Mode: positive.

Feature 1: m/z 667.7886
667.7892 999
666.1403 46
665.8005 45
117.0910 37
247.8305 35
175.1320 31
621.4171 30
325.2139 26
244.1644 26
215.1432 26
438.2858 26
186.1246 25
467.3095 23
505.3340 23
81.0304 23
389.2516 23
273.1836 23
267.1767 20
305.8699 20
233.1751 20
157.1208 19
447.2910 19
Reads as inorganic or metal-containing ion. A better scan would help confirm this. (p = 0.78). Observed at 10.0 min.

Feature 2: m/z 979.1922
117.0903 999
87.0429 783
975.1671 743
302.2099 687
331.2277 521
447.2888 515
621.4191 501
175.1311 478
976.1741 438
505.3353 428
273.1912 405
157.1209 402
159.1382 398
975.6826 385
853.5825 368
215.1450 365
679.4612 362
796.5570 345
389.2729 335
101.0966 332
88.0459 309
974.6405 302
By mass alone: 159.1382 C9H19O2+, 101.0966 C6H13O+. Observed at 10.0 min.

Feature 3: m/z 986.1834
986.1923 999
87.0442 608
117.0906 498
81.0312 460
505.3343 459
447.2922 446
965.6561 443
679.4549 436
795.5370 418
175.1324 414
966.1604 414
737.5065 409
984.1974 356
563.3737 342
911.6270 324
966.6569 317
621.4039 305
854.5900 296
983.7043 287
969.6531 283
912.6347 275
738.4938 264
By mass alone: 87.0442 C4H7O2+. Observed at 10.1 min.

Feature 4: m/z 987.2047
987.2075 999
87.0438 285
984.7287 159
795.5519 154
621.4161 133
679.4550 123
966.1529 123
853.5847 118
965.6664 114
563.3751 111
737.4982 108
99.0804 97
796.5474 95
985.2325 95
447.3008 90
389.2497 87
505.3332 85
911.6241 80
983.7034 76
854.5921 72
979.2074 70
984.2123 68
By mass alone: 99.0804 C6H11O+, 87.0438 C4H7O2+. Observed at 10.1 min.

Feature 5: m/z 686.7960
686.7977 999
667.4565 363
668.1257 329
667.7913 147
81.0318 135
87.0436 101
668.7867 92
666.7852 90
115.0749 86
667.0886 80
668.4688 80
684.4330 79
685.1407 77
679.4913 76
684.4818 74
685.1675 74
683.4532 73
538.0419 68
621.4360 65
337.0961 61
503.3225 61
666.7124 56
Mass differences fit H2O to 668.7867. By mass alone: 87.0436 C4H7O2+. Observed at 10.1 min.

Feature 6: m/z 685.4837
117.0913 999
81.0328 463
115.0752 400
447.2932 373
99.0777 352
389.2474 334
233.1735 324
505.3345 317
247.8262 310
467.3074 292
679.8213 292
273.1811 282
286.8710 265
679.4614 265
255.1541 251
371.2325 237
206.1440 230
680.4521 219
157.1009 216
By mass alone: 157.1009 C12H13+, 117.0913 C6H13O2+. Observed at 10.2 min.

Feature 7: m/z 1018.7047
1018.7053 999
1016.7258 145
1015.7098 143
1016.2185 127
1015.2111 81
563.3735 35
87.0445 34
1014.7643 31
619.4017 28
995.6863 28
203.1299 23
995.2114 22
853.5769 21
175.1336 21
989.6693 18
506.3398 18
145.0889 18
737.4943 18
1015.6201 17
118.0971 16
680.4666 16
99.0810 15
By mass alone: 118.0971 C4H12N3O+, 99.0810 C6H11O+, 87.0445 C4H7O2+. Observed at 10.2 min.

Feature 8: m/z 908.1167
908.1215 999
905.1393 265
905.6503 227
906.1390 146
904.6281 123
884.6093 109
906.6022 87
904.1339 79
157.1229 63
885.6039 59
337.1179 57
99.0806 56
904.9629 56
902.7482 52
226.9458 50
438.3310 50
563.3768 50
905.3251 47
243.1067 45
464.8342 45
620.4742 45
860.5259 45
By mass alone: 157.1229 C9H17O2+, 99.0806 C6H11O+. Observed at 10.2 min.

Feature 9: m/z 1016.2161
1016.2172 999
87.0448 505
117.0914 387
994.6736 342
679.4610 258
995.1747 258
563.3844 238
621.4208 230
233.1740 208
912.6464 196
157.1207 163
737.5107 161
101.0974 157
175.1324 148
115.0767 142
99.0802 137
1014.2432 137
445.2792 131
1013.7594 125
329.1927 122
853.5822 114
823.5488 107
By mass alone: 117.0914 C6H13O2+, 87.0448 C4H7O2+. Observed at 10.2 min.

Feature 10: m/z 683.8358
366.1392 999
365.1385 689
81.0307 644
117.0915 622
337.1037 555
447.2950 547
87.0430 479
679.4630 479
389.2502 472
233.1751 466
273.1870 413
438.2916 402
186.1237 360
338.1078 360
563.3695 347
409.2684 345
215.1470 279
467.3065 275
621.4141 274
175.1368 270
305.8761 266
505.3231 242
By mass alone: 117.0915 C6H13O2+, 87.0430 C4H7O2+. Observed at 10.3 min.

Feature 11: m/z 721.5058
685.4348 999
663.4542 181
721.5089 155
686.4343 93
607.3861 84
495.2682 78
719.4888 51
Best ion formula, uncertain: C44H70N2O4P+. This ion alone may not settle the call. Much of the strong signal is not assigned to this ion. Observed at 10.3 min.

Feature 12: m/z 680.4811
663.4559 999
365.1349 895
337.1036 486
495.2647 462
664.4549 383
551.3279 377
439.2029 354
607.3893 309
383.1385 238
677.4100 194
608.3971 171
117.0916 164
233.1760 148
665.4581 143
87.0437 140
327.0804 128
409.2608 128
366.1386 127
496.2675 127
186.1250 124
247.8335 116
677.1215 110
Mass differences fit NH3 to 663.4559. Fragment formulas: 663.4559 C42H64O4P+, 495.2647 C30H40O4P+. [M+NH4]+ of C42H63O4P, probably Tris(2,4-di-tert-butylphenyl)phosphate, CC(C)(C)c1ccc(OP(=O)(Oc2ccc(C(C)(C)C)cc2C(C)(C)C)Oc2ccc(C(C)(C)C)cc2C(C)(C)C)c(C(C)(C)C)c1. Observed at 10.3 min.

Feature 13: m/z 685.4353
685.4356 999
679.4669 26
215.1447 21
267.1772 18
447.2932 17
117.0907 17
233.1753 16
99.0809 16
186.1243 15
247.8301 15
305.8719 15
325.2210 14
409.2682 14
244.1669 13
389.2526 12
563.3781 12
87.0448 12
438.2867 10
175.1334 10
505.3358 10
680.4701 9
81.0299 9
Best ion formula, uncertain: C42H63NaO4P+. This ion alone may not settle the call. Observed at 10.3 min.

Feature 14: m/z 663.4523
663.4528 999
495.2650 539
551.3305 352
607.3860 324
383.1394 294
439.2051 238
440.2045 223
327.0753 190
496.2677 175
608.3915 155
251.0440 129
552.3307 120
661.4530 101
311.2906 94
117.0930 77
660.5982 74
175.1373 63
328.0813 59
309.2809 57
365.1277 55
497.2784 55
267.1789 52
Peaks explained: 551.3305 C34H48O4P+, 495.2650 C30H40O4P+, 383.1394 C22H24O4P+. [M+H]+ of C42H63O4P, probably Tris(2,4-di-tert-butylphenyl)phosphate, CC(C)(C)c1ccc(OP(=O)(Oc2ccc(C(C)(C)C)cc2C(C)(C)C)Oc2ccc(C(C)(C)C)cc2C(C)(C)C)c(C(C)(C)C)c1. Observed at 10.3 min.

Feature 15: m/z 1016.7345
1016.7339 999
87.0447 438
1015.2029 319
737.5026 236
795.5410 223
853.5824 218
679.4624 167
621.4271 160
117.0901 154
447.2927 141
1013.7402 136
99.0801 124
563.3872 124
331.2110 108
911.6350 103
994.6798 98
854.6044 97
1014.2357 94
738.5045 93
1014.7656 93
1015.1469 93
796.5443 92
By mass alone: 87.0447 C4H7O2+. Observed at 10.4 min.

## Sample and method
Species: Homo sapiens
Acquired on: maXis
Material: feces
Study: Danone fermentation study
Keywords: fecal, fermentation, fermented foods
